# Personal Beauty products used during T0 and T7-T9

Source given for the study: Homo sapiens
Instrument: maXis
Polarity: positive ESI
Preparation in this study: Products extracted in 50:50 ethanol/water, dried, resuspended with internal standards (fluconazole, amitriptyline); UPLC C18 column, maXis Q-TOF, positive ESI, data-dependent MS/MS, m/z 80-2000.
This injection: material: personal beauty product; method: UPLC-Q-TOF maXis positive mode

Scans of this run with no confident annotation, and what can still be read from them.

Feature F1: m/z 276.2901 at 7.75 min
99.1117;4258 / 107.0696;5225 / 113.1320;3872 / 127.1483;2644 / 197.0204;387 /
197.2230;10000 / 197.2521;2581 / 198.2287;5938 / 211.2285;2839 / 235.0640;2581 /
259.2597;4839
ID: Ion formula probably C16H38NO2+. Another ion of the same compound would help confirm this. Some main peaks are unassigned, so the spectrum may be mixed.

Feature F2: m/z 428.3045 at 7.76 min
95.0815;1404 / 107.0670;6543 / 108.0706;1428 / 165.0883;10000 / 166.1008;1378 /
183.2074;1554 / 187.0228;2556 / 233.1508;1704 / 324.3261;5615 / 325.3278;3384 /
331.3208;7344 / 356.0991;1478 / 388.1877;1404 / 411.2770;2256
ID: Neutral losses: NH3 to 411.2770.

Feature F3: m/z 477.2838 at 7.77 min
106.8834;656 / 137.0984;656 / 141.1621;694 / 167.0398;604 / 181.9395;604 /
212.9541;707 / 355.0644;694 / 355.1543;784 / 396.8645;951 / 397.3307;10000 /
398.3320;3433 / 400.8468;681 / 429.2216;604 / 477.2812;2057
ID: Ion C22H46NaO7S+, likely [M+Na]+ of C22H46O7S; structure open. Class: Organic sulfuric acids and derivatives. This scan alone may not settle the call. (p = 0.71).
Candidates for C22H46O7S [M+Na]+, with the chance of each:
2-[2-(2-hexadecoxyethoxy)ethoxy]ethyl hydrogen sulfate, CCCCCCCCCCCCCCCCOCCOCCOCCOS(=O)(=O)O (0.37)
none of these (0.63)
Fragment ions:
397.3307 C22H46NaO4+ loss of SO3
477.2812 C22H46NaO7S+ precursor

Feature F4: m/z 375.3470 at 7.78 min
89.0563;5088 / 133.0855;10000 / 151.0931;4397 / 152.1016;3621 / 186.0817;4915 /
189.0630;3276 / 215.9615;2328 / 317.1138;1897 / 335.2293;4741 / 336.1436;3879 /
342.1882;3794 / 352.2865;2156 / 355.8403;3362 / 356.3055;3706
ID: Ion formula probably C22H47O4+. This scan alone may not settle the call. Some main peaks are unassigned, so the spectrum may be mixed.

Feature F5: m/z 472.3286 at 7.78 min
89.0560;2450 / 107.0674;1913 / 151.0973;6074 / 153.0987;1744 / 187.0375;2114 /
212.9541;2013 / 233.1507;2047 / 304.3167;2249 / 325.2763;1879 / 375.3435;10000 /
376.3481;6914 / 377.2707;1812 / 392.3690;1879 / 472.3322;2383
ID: Ion formula probably C22H50NO7S+. Another ion of the same compound would help confirm this.

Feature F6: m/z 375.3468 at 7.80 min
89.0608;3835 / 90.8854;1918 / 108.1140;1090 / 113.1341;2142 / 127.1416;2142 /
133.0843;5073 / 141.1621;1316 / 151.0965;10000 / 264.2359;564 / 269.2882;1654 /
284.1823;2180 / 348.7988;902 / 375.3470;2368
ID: Ion formula probably C22H47O4+. This scan alone may not settle the call.

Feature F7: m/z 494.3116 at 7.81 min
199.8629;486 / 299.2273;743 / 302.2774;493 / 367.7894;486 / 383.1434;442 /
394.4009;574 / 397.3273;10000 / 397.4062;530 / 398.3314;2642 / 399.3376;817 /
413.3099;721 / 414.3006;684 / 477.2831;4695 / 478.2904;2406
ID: Ion formula probably C22H49NNaO7S+. Another ion of the same compound would help confirm this. (p = 0.70).
Fragment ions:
397.3273 C22H46NaO4+ loss of H3NO3S
414.3006 C21H45NNaO3S+ loss of CH4O4
477.2831 C22H46NaO7S+ loss of NH3

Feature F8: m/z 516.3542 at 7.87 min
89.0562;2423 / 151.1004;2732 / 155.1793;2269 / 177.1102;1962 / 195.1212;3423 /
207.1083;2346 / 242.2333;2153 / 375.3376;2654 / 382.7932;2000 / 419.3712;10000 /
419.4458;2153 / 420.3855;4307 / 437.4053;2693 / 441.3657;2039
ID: Ion formula probably C24H54NO8S+. This scan alone may not settle the call.
